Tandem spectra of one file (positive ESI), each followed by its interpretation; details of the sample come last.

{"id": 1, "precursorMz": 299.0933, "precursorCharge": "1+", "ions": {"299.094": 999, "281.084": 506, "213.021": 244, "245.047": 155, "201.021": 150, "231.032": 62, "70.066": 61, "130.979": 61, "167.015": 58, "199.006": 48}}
Probably not a sample metabolite as such: iron adduct ion, FeC13H23O4+. Observed at 3.1 min.

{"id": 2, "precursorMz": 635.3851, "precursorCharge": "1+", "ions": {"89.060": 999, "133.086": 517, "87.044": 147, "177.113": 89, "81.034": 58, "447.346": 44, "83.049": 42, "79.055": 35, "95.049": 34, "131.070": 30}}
[M+H]+ of C28H58O15; probably HO-PEG14-OH, OCCOCCOCCOCCOCCOCCOCCOCCOCCOCCOCCOCCOCCOCCO or a near isomer. Class: Organooxygen compounds. Observed at 3.1 min.
Peak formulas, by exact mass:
m/z 81.034 C5H5O+
m/z 83.049 C5H7O+
m/z 87.044 C4H7O2+
m/z 89.060 C4H9O2+
m/z 133.086 C6H13O3+
m/z 177.113 C8H17O4+
Structure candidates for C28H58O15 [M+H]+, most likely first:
HO-PEG14-OH, OCCOCCOCCOCCOCCOCCOCCOCCOCCOCCOCCOCCOCCOCCO: 50%
something else: 50%

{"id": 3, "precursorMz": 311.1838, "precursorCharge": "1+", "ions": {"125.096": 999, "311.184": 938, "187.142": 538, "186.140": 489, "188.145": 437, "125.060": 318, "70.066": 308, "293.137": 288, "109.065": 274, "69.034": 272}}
Low-mass fragments fit 125.096 C8H13O+, 125.060 C7H9O2+, 109.065 C7H9O+, 70.066 C4H8N+, 69.034 C4H5O+. Observed at 3.1 min.

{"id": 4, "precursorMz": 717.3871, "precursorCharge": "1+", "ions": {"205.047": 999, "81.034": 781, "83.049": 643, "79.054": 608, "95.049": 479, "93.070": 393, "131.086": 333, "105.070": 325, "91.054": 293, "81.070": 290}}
Low-mass fragments fit 131.086 C10H11+, 105.070 C8H9+, 95.049 C6H7O+, 93.070 C7H9+, 91.054 C7H7+, 83.049 C5H7O+, 81.070 C6H9+, 81.034 C5H5O+, 79.054 C6H7+. Observed at 3.1 min.

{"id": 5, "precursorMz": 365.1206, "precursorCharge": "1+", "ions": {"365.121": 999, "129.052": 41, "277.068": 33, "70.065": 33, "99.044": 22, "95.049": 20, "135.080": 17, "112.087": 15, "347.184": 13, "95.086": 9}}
Low-mass fragments fit 112.087 C5H10N3+, 99.044 C5H7O2+, 95.086 C7H11+, 95.049 C6H7O+, 70.065 C4H8N+. Formula candidates: C14H17N6O6+, score 0.13. Observed at 3.1 min.

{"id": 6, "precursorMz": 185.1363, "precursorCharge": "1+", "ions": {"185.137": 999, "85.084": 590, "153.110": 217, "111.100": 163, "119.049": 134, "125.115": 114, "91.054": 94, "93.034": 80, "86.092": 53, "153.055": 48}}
Neutral losses: CH4O to 153.110, C2H4O2 to 125.115. Observed at 3.1 min.

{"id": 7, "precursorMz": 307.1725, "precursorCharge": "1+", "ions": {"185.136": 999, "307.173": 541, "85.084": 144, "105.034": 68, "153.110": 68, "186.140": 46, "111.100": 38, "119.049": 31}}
Formula candidates: C18H27O2S+, score 0.57. Top candidate: [M+H]+ of C18H26O2S. Assuming C18H27O2S+: main product ions: 185.136 C11H21S+, 105.034 C7H5O+. Observed at 3.1 min.

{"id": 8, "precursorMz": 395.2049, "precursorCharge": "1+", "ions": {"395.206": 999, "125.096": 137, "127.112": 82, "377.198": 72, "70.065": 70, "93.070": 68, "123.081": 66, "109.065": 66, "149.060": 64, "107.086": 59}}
Low-mass fragments fit 127.112 C8H15O+, 125.096 C8H13O+, 123.081 C8H11O+, 109.065 C7H9O+, 107.086 C8H11+, 93.070 C7H9+, 70.065 C4H8N+. Observed at 3.1 min.

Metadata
Acquired on: Q Exactive
Study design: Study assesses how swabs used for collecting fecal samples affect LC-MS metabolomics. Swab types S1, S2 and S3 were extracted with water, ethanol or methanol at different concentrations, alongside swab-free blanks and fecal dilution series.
Method: C18 RP-UHPLC Q Exactive positive
Run type: blank
Project: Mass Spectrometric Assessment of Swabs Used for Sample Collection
Keywords: Swab, metabolomics, GNPS, feces
Accession: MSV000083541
